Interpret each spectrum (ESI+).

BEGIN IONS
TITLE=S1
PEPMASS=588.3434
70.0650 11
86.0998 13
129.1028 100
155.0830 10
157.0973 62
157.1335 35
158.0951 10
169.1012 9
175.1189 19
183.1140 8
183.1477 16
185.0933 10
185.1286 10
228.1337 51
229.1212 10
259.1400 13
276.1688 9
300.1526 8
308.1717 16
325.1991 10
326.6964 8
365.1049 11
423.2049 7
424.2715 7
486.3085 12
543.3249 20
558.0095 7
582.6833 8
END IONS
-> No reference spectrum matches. No formula scored well. Losses from the precursor: CH3NO to 543.3249. Fragments with one fitting formula: 169.1012 C13H13+, 129.1028 C6H13N2O+, 70.0650 C4H8N+. Retention time: 268 s.

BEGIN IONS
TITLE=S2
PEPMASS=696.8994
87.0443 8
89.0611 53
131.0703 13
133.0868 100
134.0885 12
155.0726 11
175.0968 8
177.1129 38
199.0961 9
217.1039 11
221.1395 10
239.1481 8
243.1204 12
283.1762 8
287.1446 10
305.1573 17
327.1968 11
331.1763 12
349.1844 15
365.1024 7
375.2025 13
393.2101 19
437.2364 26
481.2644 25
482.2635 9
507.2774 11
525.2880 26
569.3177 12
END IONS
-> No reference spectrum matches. No formula scored well. Fragments with one fitting formula: 87.0443 C4H7O2+. Retention time: 269 s.

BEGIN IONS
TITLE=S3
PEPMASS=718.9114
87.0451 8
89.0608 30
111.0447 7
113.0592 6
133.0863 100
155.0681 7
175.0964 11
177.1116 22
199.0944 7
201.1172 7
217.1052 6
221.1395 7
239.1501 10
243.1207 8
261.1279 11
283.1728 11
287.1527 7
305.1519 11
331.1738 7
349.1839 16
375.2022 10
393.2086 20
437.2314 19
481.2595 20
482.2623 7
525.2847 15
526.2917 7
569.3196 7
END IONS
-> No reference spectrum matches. No formula scored well. Fragments with one fitting formula: 111.0447 C6H7O2+. Retention time: 270 s.

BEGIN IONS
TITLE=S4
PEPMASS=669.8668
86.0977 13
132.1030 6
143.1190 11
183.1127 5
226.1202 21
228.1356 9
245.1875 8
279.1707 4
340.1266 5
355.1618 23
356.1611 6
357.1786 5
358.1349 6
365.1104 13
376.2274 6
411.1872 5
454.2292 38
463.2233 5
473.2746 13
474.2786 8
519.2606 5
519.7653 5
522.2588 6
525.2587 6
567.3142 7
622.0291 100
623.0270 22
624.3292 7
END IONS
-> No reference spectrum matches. No formula scored well. Fragments with one fitting formula: 143.1190 C7H15N2O+, 132.1030 C6H14NO2+. Retention time: 272 s.

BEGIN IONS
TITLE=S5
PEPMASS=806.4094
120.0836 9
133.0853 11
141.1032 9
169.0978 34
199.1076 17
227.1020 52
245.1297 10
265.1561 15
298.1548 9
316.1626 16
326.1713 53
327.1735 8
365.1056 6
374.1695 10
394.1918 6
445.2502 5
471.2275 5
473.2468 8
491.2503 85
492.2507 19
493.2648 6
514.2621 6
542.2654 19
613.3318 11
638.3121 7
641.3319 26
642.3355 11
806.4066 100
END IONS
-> [M+H]+ of C41H55N7O10; probably CC(N)C(=O)N1CCCC1C(=O)NC(Cc1ccccc1)C(=O)N1CCCC1C(=O)NC(CCC(=O)O)C(=O)NC(C(=O)NC(Cc1ccccc1)C(=O)O)C(C)C or a near isomer. Class: Carboxylic acids and derivatives. Confidence 0.74. Retention time: 272 s.
Peak assignments: 806.4066 = C41H56N7O10+ precursor | 542.2654 = C32H36N3O5+ | 491.2503 = C24H35N4O7+ | 326.1713 = C15H24N3O5+ | 265.1561 = C14H21N2O3+ | 245.1297 = C14H17N2O2+ | 227.1020 = C8H13N5O3+• | 199.1076 = C9H15N2O3+ | 169.0978 = C8H13N2O2+ | 141.1032 = C7H13N2O+
Structure candidates for C41H55N7O10 [M+H]+, most likely first: CC(N)C(=O)N1CCCC1C(=O)NC(Cc1ccccc1)C(=O)N1CCCC1C(=O)NC(CCC(=O)O)C(=O)NC(C(=O)NC(Cc1ccccc1)C(=O)O)C(C)C (0.74) | other (0.26)

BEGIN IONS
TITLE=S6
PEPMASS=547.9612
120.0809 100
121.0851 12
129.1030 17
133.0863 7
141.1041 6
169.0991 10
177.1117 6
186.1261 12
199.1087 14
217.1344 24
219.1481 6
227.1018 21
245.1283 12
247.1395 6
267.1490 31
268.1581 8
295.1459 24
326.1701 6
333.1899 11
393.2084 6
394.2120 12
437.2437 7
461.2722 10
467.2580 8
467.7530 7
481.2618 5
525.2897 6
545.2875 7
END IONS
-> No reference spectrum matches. No formula scored well. Fragments with one fitting formula: 129.1030 C6H13N2O+, 120.0809 C8H10N+. Retention time: 275 s.

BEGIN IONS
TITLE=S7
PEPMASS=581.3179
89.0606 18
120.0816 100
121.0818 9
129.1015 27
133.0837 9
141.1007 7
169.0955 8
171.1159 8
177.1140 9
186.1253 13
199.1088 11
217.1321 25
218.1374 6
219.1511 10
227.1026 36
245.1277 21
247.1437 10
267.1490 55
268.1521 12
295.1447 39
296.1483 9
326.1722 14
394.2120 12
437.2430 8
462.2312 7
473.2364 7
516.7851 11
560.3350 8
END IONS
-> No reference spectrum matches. No formula scored well. Fragments with one fitting formula: 120.0816 C8H10N+, 89.0606 C4H9O2+. Retention time: 280 s.

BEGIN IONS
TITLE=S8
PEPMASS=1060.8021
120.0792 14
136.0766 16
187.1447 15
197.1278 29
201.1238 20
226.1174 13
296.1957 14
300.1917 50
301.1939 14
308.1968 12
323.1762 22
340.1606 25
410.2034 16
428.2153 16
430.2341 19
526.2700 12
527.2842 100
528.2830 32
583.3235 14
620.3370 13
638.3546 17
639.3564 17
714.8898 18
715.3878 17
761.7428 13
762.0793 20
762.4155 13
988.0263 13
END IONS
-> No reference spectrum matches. No formula scored well. Fragments with one fitting formula: 136.0766 C8H10NO+. Retention time: 311 s.

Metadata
Source given for the study: food metagenome
Instrument: maXis
This injection: method: C18 RP-UHPLC, positive mode, maXis Impact; material: Milk_cows_fluid_1_fat; extract: ethanol
Dataset: GFOP - Food - Plate8 normalLQ
